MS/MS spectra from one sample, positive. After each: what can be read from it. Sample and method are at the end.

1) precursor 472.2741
**MAJOR (over 10%)** 163.060 [C6H11O5+] 145.050 [C6H9O4+] 127.040 [C6H7O3+] 293.207 191.039 164.066 85.028 [C4H5O2+] 97.030 [C5H5O2+] 325.114 165.065 256.108 293.194 [C14H29O6+] 329.132 115.035 128.038 242.971 175.025 [C6H7O6+] 295.224 [C18H31O3+] 146.053
**MINOR (up to 10%)** 92.038 103.041 313.141 313.201 [C17H29O5+] 354.158 98.034 409.163 185.985 393.197
-> Best ion formula, uncertain: C20H42NO11+. Another ion of the same compound would help confirm this. Retention time: 231 s.

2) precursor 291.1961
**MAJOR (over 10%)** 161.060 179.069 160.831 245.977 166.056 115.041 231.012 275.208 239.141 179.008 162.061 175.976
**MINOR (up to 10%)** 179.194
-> [M+H]+ of C18H26O3; a weak lead is Octinoxate, CCCCC(CC)COC(=O)C=Cc1ccc(OC)cc1 or something close to it. Retention time: 236 s.

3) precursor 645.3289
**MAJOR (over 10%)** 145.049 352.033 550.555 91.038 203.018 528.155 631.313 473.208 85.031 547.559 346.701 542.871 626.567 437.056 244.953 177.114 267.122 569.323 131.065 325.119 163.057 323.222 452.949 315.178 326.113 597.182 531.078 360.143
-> Best ion formula, uncertain: C28H53O16+. A better scan would help confirm this. Much of the strong signal is not assigned to this ion. Retention time: 237 s.

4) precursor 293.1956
**MAJOR (over 10%)** 145.049 [C6H9O4+] 163.062 85.029 [C4H5O2+] 127.040 [C6H7O3+] 91.037 109.028 [C6H5O2+]
**MINOR (up to 10%)** 86.035 128.044 146.053 171.142 127.061 179.085 101.017 115.039 [C5H7O3+] 117.996 88.015 233.129 97.029 [C5H5O2+] 180.220 146.072 237.018 235.094 87.046 164.059 180.072 76.018 99.046 117.052
-> Ion C14H29O6+, likely [M+H]+ of C14H28O6; structure open. A better scan would help confirm this. Retention time: 238 s.

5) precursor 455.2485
**MAJOR (over 10%)** 145.050 [C6H9O4+] 163.061 [C6H11O5+] 312.170 127.038 [C6H7O3+] 182.034 85.028 [C4H5O2+] 312.669 161.027 97.028 [C5H5O2+] 164.063 247.101 332.684 226.092
**MINOR (up to 10%)** 293.194 [C14H29O6+] 91.037 109.027 [C6H5O2+] 289.096 152.025 189.008 325.113 [C12H21O10+] 125.972 248.211 86.031 140.025 101.035 203.049 256.110 128.042
-> Best ion formula, uncertain: C20H39O11+. Retention time: 240 s.
Possible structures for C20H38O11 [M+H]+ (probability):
  CCCCCCCCOC1OC(CO)C(OC2OC(CO)C(O)C(O)C2O)C(O)C1O 0.09
  CCCCCCCCOC1OC(COC2OC(C(O)CO)C(O)C2O)C(O)C(O)C1O 0.05
  CCCCCCCCOC1OC(C(O)CO)C(O)C1OC1OC(C(O)CO)C(O)C1O 0.03
  not listed 0.83

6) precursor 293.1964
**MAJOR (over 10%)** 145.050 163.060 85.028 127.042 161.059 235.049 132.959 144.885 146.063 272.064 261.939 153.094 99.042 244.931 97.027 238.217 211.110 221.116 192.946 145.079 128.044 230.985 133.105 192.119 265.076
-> Ion C14H29O6+, likely [M+H]+ of C14H28O6; structure open. Much of the strong signal is not assigned to this ion. Retention time: 241 s.

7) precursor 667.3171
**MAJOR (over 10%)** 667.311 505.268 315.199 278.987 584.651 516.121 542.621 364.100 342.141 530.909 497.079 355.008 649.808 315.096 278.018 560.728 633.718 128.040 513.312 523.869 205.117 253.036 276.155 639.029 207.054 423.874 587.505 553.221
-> Best ion formula, uncertain: C28H52NaO16+. Another ion of the same compound would help confirm this. Much of the strong signal is not assigned to this ion. Retention time: 244 s.

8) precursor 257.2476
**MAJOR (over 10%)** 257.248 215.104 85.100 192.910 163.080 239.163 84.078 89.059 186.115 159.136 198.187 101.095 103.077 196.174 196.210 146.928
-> Ion C16H33O2+, likely [M+H]+ of C16H32O2; structure open. Much of the strong signal is not assigned to this ion. Retention time: 245 s.

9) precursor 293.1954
**MAJOR (over 10%)** 145.049 [C6H9O4+] 97.029 [C5H5O2+] 127.039 [C6H7O3+] 85.028 [C4H5O2+] 109.028 [C6H5O2+] 162.065 163.059 [C6H11O5+] 91.040 [C3H7O3+] 128.040 145.072 161.058 247.989 86.031 203.018 272.054 157.027 103.038 [C4H7O3+] 197.049 234.147 99.042 141.930 137.114 226.218 271.039 220.177 235.094 180.071
**MINOR (up to 10%)** 235.055
-> [M+H]+ of C14H28O6; a weak lead is Octyl beta-D-glucopyranoside, CCCCCCCCOC1OC(CO)C(O)C(O)C1O or something close to it. Retention time: 252 s.

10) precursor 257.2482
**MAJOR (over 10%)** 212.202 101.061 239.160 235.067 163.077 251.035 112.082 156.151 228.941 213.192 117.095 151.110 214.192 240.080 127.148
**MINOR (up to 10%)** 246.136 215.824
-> Small ions: 127.148 C9H19+, 101.061 C5H9O2+. Retention time: 253 s.

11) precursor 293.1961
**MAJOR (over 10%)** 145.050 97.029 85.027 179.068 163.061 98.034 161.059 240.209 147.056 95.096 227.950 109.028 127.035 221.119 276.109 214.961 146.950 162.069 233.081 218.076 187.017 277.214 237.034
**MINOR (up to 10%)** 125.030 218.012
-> Ion C14H29O6+, likely [M+H]+ of C14H28O6; structure open. Much of the strong signal is not assigned to this ion. Retention time: 253 s.

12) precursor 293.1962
**MAJOR (over 10%)** 145.051 [C6H9O4+] 85.029 [C4H5O2+] 161.058 163.059 [C6H11O5+] 127.038 [C6H7O3+] 97.031 195.076 181.084 86.044 109.028 [C6H5O2+] 128.047 173.160 177.159 162.060 214.093 277.200 164.064 123.117 [C9H15+] 101.057
**MINOR (up to 10%)** 127.889 255.715
-> Ion C14H29O6+, likely [M+H]+ of C14H28O6; structure open. Retention time: 255 s.
Possible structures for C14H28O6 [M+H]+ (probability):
  CCCCCC(CC)OC1OC(CO)C(O)C(O)C1O 0.06
  5-heptoxy-6-(hydroxymethyl)-2-methoxyoxane-3,4-diol, CCCCCCCOC1C(CO)OC(OC)C(O)C1O 0.04
  not listed 0.90

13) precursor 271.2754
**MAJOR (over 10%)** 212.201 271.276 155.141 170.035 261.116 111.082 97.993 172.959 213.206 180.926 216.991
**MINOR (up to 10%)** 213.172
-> Losses from the precursor: C3H9N to 212.201. Candidate ion formulas, none certain: C16H35N2O+, score 0.09. Retention time: 255 s.

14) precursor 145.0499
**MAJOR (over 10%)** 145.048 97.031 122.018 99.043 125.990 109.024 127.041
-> Best ion formula, uncertain: C6H9O4+. Much of the strong signal is not assigned to this ion. Retention time: 255 s.

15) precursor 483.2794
**MAJOR (over 10%)** 145.049 [C6H9O4+] 163.061 [C6H11O5+] 127.040 325.111 [C12H21O10+] 85.029 [C4H5O2+] 103.038 [C4H7O3+] 146.053 97.028 [C5H5O2+] 164.065
**MINOR (up to 10%)** 321.229 [C16H33O6+] 215.121 350.178 135.002 128.047 270.156 115.041 285.204 [C16H29O4+] 289.096 453.004 481.295 240.820 444.891 181.076 308.012 409.062 412.092 395.210 447.911
-> Ion C22H43O11+, likely [M+H]+ of C22H42O11; structure open. A better scan would help confirm this. Retention time: 256 s.

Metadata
Species named by the depositors: Homo sapiens
Mass spectrometer: maXis
Preparation in this study: Products extracted in 50:50 ethanol/water, dried, resuspended with internal standards (fluconazole, amitriptyline); UPLC C18 column, maXis Q-TOF, positive ESI, data-dependent MS/MS, m/z 80-2000.
This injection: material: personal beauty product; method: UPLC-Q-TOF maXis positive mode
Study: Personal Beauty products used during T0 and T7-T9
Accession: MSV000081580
